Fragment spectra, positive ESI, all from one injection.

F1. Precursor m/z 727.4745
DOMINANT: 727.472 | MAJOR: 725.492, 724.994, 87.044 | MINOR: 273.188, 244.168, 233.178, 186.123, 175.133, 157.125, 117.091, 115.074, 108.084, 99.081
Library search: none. No formula scored well. By mass alone: 99.081 C6H11O+, 87.044 C4H7O2+. Retention 517 s.

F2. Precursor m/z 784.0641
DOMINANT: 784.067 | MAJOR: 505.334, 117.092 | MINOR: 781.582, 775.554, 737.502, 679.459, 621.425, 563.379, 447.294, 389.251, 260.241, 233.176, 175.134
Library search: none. No formula scored well. Retention 516 s.

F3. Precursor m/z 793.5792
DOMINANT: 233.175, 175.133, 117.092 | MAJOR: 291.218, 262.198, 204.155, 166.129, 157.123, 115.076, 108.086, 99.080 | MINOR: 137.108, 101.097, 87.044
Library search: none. No formula scored well. By mass alone: 157.123 C9H17O2+, 117.092 C6H13O2+, 101.097 C6H13O+, 99.080 C6H11O+, 87.044 C4H7O2+. Retention 527 s.

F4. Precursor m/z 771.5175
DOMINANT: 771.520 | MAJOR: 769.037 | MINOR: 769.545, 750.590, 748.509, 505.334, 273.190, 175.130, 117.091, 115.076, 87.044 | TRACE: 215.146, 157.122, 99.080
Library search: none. No formula scored well. By mass alone: 117.091 C6H13O2+, 87.044 C4H7O2+. Retention 522 s.

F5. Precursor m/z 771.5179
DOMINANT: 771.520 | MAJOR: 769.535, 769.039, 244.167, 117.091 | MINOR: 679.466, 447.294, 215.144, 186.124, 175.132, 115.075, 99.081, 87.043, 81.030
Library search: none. No formula scored well. By mass alone: 115.075 C6H11O2+, 99.081 C6H11O+, 87.043 C4H7O2+. Retention 521 s.

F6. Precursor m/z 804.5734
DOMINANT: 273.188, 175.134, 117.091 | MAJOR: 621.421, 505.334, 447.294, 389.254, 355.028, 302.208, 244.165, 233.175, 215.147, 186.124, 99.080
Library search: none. No formula scored well. By mass alone: 117.091 C6H13O2+. Retention 525 s.

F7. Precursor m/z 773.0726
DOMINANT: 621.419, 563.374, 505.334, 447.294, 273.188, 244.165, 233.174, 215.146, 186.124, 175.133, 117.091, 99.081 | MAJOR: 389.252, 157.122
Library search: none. No formula scored well. By mass alone: 157.122 C9H17O2+, 117.091 C6H13O2+, 99.081 C6H11O+. Retention 516 s.

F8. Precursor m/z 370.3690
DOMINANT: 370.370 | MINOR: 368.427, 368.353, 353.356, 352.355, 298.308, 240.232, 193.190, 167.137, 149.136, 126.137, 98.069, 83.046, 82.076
Best ion formula, uncertain: C23H48NO2+. Retention 520 s.

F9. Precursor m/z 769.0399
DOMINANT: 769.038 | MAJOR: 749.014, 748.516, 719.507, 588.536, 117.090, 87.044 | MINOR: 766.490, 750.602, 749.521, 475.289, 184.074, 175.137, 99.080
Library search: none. No formula scored well. By mass alone: 99.080 C6H11O+, 87.044 C4H7O2+. Retention 523 s.

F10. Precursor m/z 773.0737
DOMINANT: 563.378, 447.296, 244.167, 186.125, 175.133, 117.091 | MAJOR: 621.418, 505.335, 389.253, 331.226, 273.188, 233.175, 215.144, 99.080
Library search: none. No formula scored well. By mass alone: 117.091 C6H13O2+, 99.080 C6H11O+. Retention 517 s.

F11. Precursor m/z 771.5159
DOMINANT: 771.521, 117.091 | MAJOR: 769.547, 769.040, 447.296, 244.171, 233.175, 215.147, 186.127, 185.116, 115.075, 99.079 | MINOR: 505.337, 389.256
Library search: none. No formula scored well. Retention 520 s.

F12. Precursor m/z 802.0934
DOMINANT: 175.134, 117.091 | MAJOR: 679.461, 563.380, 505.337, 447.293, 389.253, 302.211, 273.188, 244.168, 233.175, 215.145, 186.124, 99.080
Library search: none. No formula scored well. By mass alone: 117.091 C6H13O2+. Retention 527 s.

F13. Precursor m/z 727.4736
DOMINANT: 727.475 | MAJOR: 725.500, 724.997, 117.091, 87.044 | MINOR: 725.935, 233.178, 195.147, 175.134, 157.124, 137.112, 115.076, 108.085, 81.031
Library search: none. No formula scored well. By mass alone: 115.076 C6H11O2+, 87.044 C4H7O2+. Retention 519 s.

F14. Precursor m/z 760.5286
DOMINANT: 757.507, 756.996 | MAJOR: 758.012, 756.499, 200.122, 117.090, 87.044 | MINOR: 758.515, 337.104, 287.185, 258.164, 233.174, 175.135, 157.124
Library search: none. No formula scored well. By mass alone: 87.044 C4H7O2+. Retention 524 s.

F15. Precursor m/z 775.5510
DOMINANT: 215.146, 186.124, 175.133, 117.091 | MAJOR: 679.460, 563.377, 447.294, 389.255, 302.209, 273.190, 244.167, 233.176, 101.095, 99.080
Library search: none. No formula scored well. By mass alone: 117.091 C6H13O2+. Retention 515 s.

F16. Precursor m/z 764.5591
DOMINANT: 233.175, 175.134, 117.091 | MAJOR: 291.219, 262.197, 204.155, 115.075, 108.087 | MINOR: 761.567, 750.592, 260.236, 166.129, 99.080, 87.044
Best ion formula, uncertain: C44H79NO7P+. A better scan would help confirm this. Retention 515 s.

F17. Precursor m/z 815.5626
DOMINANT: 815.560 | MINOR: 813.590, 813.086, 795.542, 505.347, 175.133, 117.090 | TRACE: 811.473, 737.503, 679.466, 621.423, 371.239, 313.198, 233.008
Best ion formula, uncertain: C42H82NNaO10P+. The selected precursor is its M+1 isotope peak. Retention 522 s.

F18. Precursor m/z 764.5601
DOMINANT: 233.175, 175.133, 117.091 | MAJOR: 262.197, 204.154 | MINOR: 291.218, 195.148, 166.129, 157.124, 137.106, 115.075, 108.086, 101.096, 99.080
Tentatively the lipid PC 36:4 (C44H80NO8P, [M+H-H2O]+). A better scan would help confirm this. Retention 516 s.
Peaks:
  233.175: C12H25O4+
  175.133: C9H19O3+
  117.091: C6H13O2+
  115.075: C6H11O2+
  101.096: C6H13O+
  99.080: C6H11O+

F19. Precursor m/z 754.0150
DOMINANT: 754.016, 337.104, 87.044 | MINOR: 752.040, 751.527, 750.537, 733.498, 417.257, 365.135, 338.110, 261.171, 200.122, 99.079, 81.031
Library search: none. No formula scored well. By mass alone: 87.044 C4H7O2+. Retention 526 s.

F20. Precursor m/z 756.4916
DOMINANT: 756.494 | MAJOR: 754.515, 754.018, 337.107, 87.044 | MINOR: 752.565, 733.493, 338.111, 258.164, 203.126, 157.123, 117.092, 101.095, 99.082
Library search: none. No formula scored well. By mass alone: 117.092 C6H13O2+, 87.044 C4H7O2+. Retention 525 s.

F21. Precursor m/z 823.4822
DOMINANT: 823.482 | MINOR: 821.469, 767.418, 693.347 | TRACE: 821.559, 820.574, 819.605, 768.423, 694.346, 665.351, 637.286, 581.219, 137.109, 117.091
Ion formula C42H72NaO14+; adduct and structure open. A better scan would help confirm this. Retention 524 s.

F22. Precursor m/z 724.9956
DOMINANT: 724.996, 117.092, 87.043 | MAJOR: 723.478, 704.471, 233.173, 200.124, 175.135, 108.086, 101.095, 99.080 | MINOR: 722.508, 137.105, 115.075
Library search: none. No formula scored well. By mass alone: 117.092 C6H13O2+, 87.043 C4H7O2+. Retention 517 s.

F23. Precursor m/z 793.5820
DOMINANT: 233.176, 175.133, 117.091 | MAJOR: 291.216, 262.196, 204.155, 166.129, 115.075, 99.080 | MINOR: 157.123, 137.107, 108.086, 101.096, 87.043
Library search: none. No formula scored well. By mass alone: 157.123 C9H17O2+, 137.107 C8H13N2+, 101.096 C6H13O+. Retention 526 s.

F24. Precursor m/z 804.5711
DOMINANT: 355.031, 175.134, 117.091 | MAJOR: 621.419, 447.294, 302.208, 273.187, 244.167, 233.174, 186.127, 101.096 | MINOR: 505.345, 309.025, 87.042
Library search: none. No formula scored well. By mass alone: 117.091 C6H13O2+, 101.096 C6H13O+. Retention 524 s.

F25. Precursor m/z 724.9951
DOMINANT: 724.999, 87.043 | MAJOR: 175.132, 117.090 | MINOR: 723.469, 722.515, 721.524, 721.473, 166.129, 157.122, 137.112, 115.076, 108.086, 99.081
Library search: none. No formula scored well. By mass alone: 115.076 C6H11O2+, 99.081 C6H11O+, 87.043 C4H7O2+. Retention 517 s.

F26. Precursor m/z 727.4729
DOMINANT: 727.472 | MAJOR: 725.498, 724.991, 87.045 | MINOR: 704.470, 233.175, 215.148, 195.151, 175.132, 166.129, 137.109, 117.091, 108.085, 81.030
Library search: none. No formula scored well. By mass alone: 117.091 C6H13O2+. Retention 518 s.

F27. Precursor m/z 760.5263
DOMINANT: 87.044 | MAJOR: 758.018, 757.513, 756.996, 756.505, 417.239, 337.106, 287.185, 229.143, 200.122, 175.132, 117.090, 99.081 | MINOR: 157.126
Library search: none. No formula scored well. By mass alone: 99.081 C6H11O+, 87.044 C4H7O2+. Retention 523 s.

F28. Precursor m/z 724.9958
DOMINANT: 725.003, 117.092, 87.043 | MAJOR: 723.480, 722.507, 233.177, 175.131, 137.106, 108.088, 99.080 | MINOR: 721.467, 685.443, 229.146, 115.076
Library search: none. No formula scored well. By mass alone: 117.092 C6H13O2+, 115.076 C6H11O2+, 87.043 C4H7O2+. Retention 518 s.

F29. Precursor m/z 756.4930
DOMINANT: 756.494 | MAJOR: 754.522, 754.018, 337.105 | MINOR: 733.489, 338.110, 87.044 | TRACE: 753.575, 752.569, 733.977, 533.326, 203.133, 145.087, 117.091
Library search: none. No formula scored well. By mass alone: 87.044 C4H7O2+. Retention 527 s.

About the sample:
Organism: Homo sapiens
Instrument: maXis
Material: feces
Dataset: Danone fermentation study
Keywords: fecal, fermentation, fermented foods
Repository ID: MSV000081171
